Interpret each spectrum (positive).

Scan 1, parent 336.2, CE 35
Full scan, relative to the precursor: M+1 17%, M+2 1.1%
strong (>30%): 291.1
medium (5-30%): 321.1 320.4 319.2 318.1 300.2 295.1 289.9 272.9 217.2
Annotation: Best ion formula, uncertain: C16H34NO6+. The call may need more than this one scan. It comes off at 2020 s.

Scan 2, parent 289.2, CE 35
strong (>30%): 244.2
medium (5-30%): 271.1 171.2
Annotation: Best ion formula, uncertain: C15H33N2O3+. The call may need more than this one scan. It comes off at 1898 s.

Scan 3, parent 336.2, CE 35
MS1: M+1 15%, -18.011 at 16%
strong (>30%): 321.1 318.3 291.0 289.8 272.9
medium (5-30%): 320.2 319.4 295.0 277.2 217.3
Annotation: Best ion formula, uncertain: C16H34NO6+. The call may need more than this one scan. It comes off at 2023 s.

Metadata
Listed for the study as a whole: Physcomitrium patens, blank sample
Mass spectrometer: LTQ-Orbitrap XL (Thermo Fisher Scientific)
This injection: tissue: gametophore; organism: Physcomitrium patens; strain: Gransden
Dataset: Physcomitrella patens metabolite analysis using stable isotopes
